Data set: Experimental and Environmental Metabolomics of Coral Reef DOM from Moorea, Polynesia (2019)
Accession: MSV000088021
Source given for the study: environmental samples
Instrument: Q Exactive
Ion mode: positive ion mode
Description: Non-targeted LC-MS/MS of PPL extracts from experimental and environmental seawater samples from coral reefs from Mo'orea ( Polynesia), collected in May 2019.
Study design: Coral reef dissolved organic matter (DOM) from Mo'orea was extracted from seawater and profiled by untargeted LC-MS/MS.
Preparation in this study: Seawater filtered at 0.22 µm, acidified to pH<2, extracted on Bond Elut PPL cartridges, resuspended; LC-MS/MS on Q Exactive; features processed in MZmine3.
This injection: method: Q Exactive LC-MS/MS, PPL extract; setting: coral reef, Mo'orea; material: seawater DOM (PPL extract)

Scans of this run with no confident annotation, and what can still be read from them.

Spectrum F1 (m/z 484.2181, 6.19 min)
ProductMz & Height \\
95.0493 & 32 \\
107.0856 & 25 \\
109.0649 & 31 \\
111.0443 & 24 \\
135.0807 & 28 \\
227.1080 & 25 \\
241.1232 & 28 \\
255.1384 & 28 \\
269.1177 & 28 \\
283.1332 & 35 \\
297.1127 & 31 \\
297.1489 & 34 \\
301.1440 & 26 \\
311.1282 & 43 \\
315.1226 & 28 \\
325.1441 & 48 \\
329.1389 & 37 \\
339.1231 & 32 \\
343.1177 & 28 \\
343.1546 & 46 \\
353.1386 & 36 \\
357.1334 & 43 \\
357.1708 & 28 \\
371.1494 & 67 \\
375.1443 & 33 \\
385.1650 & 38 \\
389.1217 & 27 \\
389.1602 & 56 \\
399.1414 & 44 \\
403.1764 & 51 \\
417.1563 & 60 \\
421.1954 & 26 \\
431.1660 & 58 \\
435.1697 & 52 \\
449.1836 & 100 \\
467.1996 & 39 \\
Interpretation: Composition C23H34NO10+; not identified further.
Annotated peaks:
- 421.1954 C18H31NO10+•
- 403.1764 C22H27O7+
- 389.1602 C21H25O7+
- 385.1650 C22H25O6+
- 375.1443 C20H23O7+
- 371.1494 C21H23O6+
- 357.1708 C21H25O5+
- 357.1334 C20H21O6+
- 353.1386 C21H21O5+
- 343.1546 C20H23O5+
- 339.1231 C20H19O5+
- 325.1441 C20H21O4+
- 301.1440 C18H21O4+
- 255.1384 C17H19O2+
- 241.1232 C16H17O2+
- 135.0807 C9H11O+
- 111.0443 C6H7O2+
- 109.0649 C7H9O+
- 107.0856 C8H11+
- 95.0493 C6H7O+

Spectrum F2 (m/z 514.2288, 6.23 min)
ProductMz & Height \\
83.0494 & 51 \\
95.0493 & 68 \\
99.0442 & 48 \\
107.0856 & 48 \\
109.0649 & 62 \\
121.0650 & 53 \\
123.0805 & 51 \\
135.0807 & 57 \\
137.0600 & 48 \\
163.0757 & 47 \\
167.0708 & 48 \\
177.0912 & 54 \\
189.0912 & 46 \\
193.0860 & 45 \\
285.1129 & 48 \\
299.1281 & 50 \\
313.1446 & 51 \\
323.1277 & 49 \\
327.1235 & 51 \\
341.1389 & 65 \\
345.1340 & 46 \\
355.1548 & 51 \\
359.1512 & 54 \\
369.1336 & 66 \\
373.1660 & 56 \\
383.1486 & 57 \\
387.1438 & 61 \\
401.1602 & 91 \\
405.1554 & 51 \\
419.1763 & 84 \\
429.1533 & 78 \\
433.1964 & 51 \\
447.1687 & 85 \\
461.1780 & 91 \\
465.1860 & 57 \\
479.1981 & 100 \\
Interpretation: Likely formula C24H32O11 ([M+NH4]+, ion C24H36NO11+).
Annotated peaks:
- 405.1554 C21H25O8+
- 401.1602 C22H25O7+
- 387.1438 C21H23O7+
- 383.1486 C22H23O6+
- 373.1660 C21H25O6+
- 369.1336 C21H21O6+
- 355.1548 C21H23O5+
- 193.0860 C11H13O3+
- 189.0912 C12H13O2+
- 177.0912 C11H13O2+
- 167.0708 C9H11O3+
- 163.0757 C10H11O2+
- 137.0600 C8H9O2+
- 135.0807 C9H11O+
- 123.0805 C8H11O+
- 121.0650 C8H9O+
- 109.0649 C7H9O+
- 107.0856 C8H11+
- 99.0442 C5H7O2+
- 95.0493 C6H7O+
- 83.0494 C5H7O+

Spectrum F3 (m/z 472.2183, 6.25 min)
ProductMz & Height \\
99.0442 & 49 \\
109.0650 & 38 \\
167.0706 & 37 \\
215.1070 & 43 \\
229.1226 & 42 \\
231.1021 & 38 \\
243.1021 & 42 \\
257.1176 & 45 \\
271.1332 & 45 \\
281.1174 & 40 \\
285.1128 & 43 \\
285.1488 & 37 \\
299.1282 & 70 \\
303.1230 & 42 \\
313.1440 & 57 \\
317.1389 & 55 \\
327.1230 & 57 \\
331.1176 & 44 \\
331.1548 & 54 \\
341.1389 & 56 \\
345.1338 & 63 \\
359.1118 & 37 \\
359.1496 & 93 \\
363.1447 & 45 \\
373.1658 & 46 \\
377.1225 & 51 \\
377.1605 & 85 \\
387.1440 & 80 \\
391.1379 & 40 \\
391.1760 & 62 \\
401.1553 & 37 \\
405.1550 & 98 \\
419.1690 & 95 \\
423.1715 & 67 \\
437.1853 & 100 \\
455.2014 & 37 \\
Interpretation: Likely formula C22H30O10 ([M+NH4]+, ion C22H34NO10+).
Annotated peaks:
- 405.1550 C21H25O8+
- 391.1760 C21H27O7+
- 387.1440 C21H23O7+
- 377.1605 C20H25O7+
- 377.1225 C19H21O8+
- 373.1658 C21H25O6+
- 363.1447 C19H23O7+
- 359.1496 C20H23O6+
- 345.1338 C19H21O6+
- 341.1389 C20H21O5+
- 331.1548 C19H23O5+
- 327.1230 C19H19O5+
- 313.1440 C19H21O4+
- 257.1176 C16H17O3+
- 243.1021 C15H15O3+
- 231.1021 C14H15O3+
- 229.1226 C15H17O2+
- 215.1070 C14H15O2+
- 167.0706 C9H11O3+
- 109.0650 C7H9O+
- 99.0442 C5H7O2+

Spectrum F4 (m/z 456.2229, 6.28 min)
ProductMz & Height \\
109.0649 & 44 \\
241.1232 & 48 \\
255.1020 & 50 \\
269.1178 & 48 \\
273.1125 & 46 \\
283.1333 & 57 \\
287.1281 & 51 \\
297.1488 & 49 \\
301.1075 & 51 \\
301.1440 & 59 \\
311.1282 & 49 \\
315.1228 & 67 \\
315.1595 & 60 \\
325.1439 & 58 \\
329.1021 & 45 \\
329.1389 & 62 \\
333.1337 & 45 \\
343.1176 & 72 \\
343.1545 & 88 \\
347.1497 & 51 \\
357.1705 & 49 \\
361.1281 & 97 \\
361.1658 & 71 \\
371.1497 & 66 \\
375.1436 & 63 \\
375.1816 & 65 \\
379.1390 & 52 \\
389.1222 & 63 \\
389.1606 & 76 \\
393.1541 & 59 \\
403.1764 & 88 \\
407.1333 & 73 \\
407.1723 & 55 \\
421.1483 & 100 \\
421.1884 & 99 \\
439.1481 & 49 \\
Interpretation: Likely formula C22H30O9 ([M+NH4]+, ion C22H34NO9+).
Annotated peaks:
- 403.1764 C22H27O7+
- 393.1541 C20H25O8+
- 389.1606 C21H25O7+
- 379.1390 C19H23O8+
- 375.1816 C21H27O6+
- 375.1436 C20H23O7+
- 371.1497 C21H23O6+
- 361.1658 C20H25O6+
- 361.1281 C19H21O7+
- 357.1705 C21H25O5+
- 347.1497 C19H23O6+
- 343.1545 C20H23O5+
- 343.1176 C19H19O6+
- 329.1389 C19H21O5+
- 325.1439 C20H21O4+
- 315.1595 C19H23O4+
- 311.1282 C19H19O4+
- 297.1488 C19H21O3+
- 241.1232 C16H17O2+
- 109.0649 C7H9O+

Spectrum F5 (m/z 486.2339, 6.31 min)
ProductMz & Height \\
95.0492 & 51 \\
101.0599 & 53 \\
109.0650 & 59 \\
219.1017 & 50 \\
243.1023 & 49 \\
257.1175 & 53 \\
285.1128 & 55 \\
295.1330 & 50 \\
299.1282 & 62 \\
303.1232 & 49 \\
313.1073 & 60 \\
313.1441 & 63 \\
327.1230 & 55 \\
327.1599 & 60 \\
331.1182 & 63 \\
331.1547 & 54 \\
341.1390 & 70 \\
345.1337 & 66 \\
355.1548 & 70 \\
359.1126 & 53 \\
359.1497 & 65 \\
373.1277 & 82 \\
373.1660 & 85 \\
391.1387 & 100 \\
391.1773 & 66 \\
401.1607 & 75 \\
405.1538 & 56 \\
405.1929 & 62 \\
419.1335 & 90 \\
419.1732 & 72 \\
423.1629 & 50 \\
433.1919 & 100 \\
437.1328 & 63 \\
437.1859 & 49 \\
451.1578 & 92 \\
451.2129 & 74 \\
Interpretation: Probably not a sample metabolite as such: calcium adduct ion, CaC18H39N4O7Na+.

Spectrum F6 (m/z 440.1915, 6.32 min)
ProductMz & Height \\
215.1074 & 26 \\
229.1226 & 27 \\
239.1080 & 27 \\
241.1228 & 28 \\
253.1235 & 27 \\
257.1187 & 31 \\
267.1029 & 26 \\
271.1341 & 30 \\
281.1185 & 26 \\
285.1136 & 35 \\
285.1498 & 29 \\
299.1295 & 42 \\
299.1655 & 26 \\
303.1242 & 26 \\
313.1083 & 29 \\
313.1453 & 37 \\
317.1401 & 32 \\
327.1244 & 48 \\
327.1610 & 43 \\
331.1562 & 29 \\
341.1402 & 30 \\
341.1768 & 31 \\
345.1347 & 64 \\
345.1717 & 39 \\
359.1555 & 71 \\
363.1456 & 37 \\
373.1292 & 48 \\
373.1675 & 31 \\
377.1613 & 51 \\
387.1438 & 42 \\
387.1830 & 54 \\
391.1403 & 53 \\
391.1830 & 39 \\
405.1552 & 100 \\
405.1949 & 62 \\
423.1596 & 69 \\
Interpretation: Likely formula C21H26O9 ([M+NH4]+, ion C21H30NO9+).

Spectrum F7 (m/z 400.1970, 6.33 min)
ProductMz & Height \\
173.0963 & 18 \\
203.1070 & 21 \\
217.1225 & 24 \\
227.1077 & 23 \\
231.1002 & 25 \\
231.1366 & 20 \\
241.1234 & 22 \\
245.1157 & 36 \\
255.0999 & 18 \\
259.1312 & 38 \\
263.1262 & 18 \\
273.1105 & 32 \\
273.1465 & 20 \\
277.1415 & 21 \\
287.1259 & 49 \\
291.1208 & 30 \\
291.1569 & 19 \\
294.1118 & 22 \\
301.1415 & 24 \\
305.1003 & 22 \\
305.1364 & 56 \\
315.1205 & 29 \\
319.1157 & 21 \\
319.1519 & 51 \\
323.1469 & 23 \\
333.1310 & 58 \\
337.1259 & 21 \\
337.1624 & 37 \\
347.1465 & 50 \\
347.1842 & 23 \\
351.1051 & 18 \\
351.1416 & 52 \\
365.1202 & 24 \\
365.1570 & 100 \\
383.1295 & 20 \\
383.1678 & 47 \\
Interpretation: Composition C19H30NO8+; not identified further. This scan alone may not settle the call.

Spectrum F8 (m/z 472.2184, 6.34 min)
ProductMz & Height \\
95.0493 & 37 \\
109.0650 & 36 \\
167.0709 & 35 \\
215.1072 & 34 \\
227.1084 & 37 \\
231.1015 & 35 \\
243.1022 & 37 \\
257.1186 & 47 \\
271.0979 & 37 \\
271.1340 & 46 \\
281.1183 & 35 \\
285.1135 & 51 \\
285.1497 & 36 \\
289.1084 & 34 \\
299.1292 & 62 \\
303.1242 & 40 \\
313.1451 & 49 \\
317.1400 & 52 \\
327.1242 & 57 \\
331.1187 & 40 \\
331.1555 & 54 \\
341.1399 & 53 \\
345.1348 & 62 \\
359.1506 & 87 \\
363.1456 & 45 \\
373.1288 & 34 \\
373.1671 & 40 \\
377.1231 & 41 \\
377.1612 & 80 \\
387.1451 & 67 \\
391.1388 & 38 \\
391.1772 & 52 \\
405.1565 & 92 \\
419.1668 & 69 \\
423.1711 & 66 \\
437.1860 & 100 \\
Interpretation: Composition C22H34NO10+; not identified further.

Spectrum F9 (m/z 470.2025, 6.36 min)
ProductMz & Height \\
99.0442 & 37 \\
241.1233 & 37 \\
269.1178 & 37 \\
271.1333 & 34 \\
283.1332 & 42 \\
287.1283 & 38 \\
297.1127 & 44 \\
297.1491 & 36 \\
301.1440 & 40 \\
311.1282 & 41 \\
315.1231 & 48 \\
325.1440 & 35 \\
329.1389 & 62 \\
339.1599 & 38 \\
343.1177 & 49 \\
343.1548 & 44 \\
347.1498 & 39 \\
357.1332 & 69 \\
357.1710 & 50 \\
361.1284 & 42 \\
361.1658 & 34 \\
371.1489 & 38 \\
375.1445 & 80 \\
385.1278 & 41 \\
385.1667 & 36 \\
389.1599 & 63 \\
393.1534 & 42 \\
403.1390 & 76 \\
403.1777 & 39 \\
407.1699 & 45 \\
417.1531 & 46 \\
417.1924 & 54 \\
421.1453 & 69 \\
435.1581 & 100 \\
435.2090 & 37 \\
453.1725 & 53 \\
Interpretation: Likely formula C22H28O10 ([M+NH4]+, ion C22H32NO10+).
Annotated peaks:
- 407.1699 C21H27O8+
- 403.1390 C21H23O8+
- 389.1599 C21H25O7+
- 385.1278 C21H21O7+
- 375.1445 C20H23O7+
- 371.1489 C21H23O6+
- 361.1658 C20H25O6+
- 361.1284 C19H21O7+
- 357.1710 C21H25O5+
- 357.1332 C20H21O6+
- 347.1498 C19H23O6+
- 343.1548 C20H23O5+
- 343.1177 C19H19O6+
- 339.1599 C21H23O4+
- 329.1389 C19H21O5+
- 325.1440 C20H21O4+
- 311.1282 C19H19O4+
- 301.1440 C18H21O4+
- 297.1491 C19H21O3+
- 287.1283 C17H19O4+
- 271.1333 C17H19O3+
- 241.1233 C16H17O2+
- 99.0442 C5H7O2+

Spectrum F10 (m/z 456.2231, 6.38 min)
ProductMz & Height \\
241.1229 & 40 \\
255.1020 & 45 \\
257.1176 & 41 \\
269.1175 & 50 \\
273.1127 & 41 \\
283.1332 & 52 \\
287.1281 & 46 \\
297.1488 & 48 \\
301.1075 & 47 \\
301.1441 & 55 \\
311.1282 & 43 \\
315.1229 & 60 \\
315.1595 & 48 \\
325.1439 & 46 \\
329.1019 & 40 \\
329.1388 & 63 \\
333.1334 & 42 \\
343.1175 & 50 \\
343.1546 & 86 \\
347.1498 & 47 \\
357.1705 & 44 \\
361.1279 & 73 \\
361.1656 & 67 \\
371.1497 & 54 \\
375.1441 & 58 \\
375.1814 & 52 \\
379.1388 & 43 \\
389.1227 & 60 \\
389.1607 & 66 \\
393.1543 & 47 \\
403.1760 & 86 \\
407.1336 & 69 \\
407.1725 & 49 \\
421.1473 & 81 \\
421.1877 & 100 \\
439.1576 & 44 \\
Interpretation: Likely formula C22H30O9 ([M+NH4]+, ion C22H34NO9+).
Annotated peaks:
- 403.1760 C22H27O7+
- 393.1543 C20H25O8+
- 389.1607 C21H25O7+
- 379.1388 C19H23O8+
- 375.1814 C21H27O6+
- 375.1441 C20H23O7+
- 371.1497 C21H23O6+
- 361.1656 C20H25O6+
- 361.1279 C19H21O7+
- 357.1705 C21H25O5+
- 347.1498 C19H23O6+
- 343.1546 C20H23O5+
- 343.1175 C19H19O6+
- 329.1388 C19H21O5+
- 325.1439 C20H21O4+
- 315.1595 C19H23O4+
- 311.1282 C19H19O4+
- 297.1488 C19H21O3+
- 241.1229 C16H17O2+

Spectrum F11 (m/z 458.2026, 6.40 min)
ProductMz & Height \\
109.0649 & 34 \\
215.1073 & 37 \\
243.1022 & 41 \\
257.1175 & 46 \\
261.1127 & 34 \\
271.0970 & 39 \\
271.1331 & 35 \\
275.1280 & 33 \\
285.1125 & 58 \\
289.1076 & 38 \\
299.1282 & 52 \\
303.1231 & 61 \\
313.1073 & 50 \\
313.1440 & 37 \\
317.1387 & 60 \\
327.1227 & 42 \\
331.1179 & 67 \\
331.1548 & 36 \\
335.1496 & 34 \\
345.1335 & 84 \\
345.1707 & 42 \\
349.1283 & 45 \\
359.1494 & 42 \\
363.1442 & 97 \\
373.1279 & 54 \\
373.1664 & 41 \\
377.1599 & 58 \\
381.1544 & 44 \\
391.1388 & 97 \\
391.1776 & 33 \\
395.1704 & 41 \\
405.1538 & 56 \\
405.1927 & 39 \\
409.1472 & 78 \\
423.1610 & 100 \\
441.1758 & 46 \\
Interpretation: Likely formula C21H28O10 ([M+NH4]+, ion C21H32NO10+).
Annotated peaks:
- 441.1758 C21H29O10+
- 405.1538 C21H25O8+
- 395.1704 C20H27O8+
- 391.1388 C20H23O8+
- 381.1544 C19H25O8+
- 377.1599 C20H25O7+
- 373.1279 C20H21O7+
- 363.1442 C19H23O7+
- 359.1494 C20H23O6+
- 349.1283 C18H21O7+
- 345.1707 C20H25O5+
- 345.1335 C19H21O6+
- 335.1496 C18H23O6+
- 331.1548 C19H23O5+
- 331.1179 C18H19O6+
- 327.1227 C19H19O5+
- 317.1387 C18H21O5+
- 313.1440 C19H21O4+
- 313.1073 C18H17O5+
- 299.1282 C18H19O4+
- 275.1280 C16H19O4+
- 261.1127 C15H17O4+
- 243.1022 C15H15O3+
- 215.1073 C14H15O2+
- 109.0649 C7H9O+

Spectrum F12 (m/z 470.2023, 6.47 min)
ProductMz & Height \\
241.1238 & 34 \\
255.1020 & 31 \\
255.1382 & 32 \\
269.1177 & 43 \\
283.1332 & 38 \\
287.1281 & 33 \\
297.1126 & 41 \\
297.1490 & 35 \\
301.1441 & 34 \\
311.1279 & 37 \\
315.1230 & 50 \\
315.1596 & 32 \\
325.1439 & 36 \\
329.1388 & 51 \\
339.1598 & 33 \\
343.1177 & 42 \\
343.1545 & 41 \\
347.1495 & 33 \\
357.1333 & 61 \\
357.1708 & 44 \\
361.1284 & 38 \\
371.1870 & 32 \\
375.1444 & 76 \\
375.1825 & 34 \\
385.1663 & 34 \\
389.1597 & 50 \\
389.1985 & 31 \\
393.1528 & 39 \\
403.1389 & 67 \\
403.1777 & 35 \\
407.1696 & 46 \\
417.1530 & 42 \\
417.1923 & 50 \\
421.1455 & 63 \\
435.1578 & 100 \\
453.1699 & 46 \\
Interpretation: Likely formula C22H28O10 ([M+NH4]+, ion C22H32NO10+).
Annotated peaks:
- 407.1696 C21H27O8+
- 403.1389 C21H23O8+
- 389.1597 C21H25O7+
- 375.1444 C20H23O7+
- 361.1284 C19H21O7+
- 357.1708 C21H25O5+
- 357.1333 C20H21O6+
- 347.1495 C19H23O6+
- 343.1545 C20H23O5+
- 343.1177 C19H19O6+
- 339.1598 C21H23O4+
- 329.1388 C19H21O5+
- 325.1439 C20H21O4+
- 315.1596 C19H23O4+
- 311.1279 C19H19O4+
- 301.1441 C18H21O4+
- 297.1490 C19H21O3+
- 287.1281 C17H19O4+
- 255.1382 C17H19O2+
- 255.1020 C16H15O3+

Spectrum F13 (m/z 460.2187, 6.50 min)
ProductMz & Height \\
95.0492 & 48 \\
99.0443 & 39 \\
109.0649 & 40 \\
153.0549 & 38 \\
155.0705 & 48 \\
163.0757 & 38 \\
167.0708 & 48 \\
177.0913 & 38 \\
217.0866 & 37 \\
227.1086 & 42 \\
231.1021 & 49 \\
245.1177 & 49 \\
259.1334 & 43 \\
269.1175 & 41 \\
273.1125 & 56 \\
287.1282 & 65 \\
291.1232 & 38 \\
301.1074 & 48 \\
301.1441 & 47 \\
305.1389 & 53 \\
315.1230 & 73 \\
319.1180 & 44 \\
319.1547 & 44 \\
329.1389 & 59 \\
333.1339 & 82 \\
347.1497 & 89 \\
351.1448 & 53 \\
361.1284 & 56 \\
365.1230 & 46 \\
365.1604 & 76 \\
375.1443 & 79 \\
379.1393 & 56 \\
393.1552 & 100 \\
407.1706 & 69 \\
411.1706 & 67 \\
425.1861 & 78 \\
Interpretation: Likely formula C21H30O10 ([M+NH4]+, ion C21H34NO10+).
Annotated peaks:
- 407.1706 C21H27O8+
- 393.1552 C20H25O8+
- 379.1393 C19H23O8+
- 375.1443 C20H23O7+
- 365.1604 C19H25O7+
- 365.1230 C18H21O8+
- 361.1284 C19H21O7+
- 351.1448 C18H23O7+
- 347.1497 C19H23O6+
- 333.1339 C18H21O6+
- 329.1389 C19H21O5+
- 319.1547 C18H23O5+
- 315.1230 C18H19O5+
- 301.1441 C18H21O4+
- 245.1177 C15H17O3+
- 231.1021 C14H15O3+
- 217.0866 C13H13O3+
- 177.0913 C11H13O2+
- 167.0708 C9H11O3+
- 163.0757 C10H11O2+
- 155.0705 C8H11O3+
- 153.0549 C8H9O3+
- 109.0649 C7H9O+
- 99.0443 C5H7O2+
- 95.0492 C6H7O+

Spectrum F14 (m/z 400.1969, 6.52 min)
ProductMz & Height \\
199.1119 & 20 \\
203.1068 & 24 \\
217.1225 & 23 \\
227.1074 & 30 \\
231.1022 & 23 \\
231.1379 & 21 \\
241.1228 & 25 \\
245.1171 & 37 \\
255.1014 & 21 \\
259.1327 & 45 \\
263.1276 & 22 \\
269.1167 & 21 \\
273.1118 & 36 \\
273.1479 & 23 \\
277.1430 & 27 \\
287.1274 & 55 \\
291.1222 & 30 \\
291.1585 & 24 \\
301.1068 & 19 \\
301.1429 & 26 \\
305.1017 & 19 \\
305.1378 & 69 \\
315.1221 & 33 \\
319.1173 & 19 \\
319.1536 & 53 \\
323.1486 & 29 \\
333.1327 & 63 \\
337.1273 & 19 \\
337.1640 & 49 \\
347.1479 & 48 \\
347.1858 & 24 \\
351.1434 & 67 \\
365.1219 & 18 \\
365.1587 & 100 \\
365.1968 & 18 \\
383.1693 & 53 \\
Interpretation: Likely formula C19H26O8 ([M+NH4]+, ion C19H30NO8+).
Annotated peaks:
- 351.1434 C18H23O7+
- 337.1640 C18H25O6+
- 333.1327 C18H21O6+
- 323.1486 C17H23O6+
- 319.1536 C18H23O5+
- 319.1173 C17H19O6+
- 305.1378 C17H21O5+
- 305.1017 C16H17O6+
- 301.1429 C18H21O4+
- 301.1068 C17H17O5+
- 291.1222 C16H19O5+
- 287.1274 C17H19O4+
- 277.1430 C16H21O4+
- 273.1118 C16H17O4+
- 269.1167 C17H17O3+
- 263.1276 C15H19O4+
- 259.1327 C16H19O3+
- 255.1014 C16H15O3+
- 241.1228 C16H17O2+
- 231.1379 C15H19O2+
- 217.1225 C14H17O2+
- 203.1068 C13H15O2+
- 199.1119 C14H15O+

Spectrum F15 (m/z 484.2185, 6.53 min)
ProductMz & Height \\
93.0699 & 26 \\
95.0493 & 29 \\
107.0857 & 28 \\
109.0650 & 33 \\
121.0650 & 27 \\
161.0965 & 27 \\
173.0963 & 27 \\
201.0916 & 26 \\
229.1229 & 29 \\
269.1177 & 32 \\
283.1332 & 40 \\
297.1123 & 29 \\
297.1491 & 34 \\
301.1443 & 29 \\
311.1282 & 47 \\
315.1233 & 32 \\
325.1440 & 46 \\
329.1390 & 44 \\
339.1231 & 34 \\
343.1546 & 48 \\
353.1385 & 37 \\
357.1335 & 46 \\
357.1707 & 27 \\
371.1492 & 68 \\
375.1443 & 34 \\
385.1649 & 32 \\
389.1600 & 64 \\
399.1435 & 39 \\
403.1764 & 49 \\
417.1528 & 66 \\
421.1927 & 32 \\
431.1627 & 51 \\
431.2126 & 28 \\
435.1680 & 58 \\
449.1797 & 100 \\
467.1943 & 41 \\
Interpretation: Likely formula C23H30O10 ([M+NH4]+, ion C23H34NO10+).
Annotated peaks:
- 403.1764 C22H27O7+
- 399.1435 C22H23O7+
- 389.1600 C21H25O7+
- 385.1649 C22H25O6+
- 375.1443 C20H23O7+
- 371.1492 C21H23O6+
- 357.1707 C21H25O5+
- 357.1335 C20H21O6+
- 353.1385 C21H21O5+
- 343.1546 C20H23O5+
- 339.1231 C20H19O5+
- 325.1440 C20H21O4+
- 301.1443 C18H21O4+
- 229.1229 C15H17O2+
- 201.0916 C13H13O2+
- 173.0963 C12H13O+
- 161.0965 C11H13O+
- 121.0650 C8H9O+
- 109.0650 C7H9O+
- 107.0857 C8H11+
- 95.0493 C6H7O+
- 93.0699 C7H9+

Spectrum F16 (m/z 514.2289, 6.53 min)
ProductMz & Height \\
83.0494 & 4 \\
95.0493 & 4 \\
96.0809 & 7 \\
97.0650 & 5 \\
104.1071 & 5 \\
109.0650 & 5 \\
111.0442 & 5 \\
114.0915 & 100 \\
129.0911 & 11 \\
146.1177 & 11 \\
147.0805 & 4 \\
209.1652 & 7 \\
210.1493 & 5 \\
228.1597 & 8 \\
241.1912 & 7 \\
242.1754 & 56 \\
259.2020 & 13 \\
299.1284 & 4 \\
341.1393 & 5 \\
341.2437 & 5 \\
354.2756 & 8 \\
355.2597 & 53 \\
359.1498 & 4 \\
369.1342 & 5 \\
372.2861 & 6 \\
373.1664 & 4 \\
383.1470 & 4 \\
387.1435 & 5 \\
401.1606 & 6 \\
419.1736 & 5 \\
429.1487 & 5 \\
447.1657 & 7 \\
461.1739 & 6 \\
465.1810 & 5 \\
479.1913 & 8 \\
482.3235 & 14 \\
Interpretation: Composition C24H36NO11+; not identified further. This scan alone may not settle the call.
Annotated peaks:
- 479.1913 C24H31O10+
- 447.1657 C23H27O9+
- 401.1606 C22H25O7+
- 387.1435 C21H23O7+
- 369.1342 C21H21O6+
- 242.1754 C13H24NO3+
- 228.1597 C12H22NO3+
- 210.1493 C12H20NO2+
- 147.0805 C10H11O+
- 129.0911 C7H13O2+
- 111.0442 C6H7O2+
- 109.0650 C7H9O+
- 97.0650 C6H9O+
- 95.0493 C6H7O+
- 83.0494 C5H7O+
